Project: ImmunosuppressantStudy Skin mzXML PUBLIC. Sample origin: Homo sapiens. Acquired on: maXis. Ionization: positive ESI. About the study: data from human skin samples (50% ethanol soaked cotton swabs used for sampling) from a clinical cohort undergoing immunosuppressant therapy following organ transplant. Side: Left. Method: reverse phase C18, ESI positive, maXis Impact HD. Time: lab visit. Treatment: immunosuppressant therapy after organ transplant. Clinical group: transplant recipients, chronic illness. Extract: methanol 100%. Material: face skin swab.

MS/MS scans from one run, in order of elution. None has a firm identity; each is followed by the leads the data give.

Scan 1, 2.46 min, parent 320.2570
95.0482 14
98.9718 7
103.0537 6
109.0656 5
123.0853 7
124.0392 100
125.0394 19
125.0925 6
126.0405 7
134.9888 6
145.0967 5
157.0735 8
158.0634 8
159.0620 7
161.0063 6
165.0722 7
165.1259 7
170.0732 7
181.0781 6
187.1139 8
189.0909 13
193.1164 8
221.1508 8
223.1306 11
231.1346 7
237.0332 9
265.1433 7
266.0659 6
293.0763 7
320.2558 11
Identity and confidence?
Tentative composition C20H34NO2+.
Peak assignments: m/z 95.0482 C6H7O+ | m/z 103.0537 C8H7+ | m/z 109.0656 C7H9O+ | m/z 124.0392 C6H6NO2+ | m/z 320.2558 C20H34NO2+ precursor

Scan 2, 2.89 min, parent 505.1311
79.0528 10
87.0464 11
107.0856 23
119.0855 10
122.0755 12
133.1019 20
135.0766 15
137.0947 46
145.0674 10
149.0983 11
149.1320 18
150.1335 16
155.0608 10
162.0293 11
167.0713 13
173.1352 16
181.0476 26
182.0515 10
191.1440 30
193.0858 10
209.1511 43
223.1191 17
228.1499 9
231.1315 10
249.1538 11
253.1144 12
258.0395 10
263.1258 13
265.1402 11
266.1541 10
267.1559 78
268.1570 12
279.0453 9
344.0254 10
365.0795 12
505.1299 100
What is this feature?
Tentative composition C22H26NaO12+. This ion alone may not settle the call.

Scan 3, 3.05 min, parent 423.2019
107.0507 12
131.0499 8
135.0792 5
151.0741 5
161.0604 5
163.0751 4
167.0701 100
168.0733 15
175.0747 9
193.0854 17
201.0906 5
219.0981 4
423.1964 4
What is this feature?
Tentatively 5,5'-Dimethoxysecoisolariciresinol, COc1cc(CC(CO)C(CO)Cc2cc(OC)c(O)c(OC)c2)cc(OC)c1O (C22H30O8, [M+H]+).
Possible structures for C22H30O8 [M+H]+ (probability): 0.55 5,5'-Dimethoxysecoisolariciresinol, COc1cc(CC(CO)C(CO)Cc2cc(OC)c(O)c(OC)c2)cc(OC)c1O | 0.04 COc1cc(CC(O)C(O)CC(O)CCc2cc(OC)c(O)c(OC)c2)ccc1O | 0.41 something else
Peak assignments: m/z 131.0499 C9H7O+ | m/z 161.0604 C10H9O2+ | m/z 163.0751 C10H11O2+ | m/z 167.0701 C9H11O3+ | m/z 175.0747 C11H11O2+ | m/z 193.0854 C11H13O3+ | m/z 201.0906 C13H13O2+
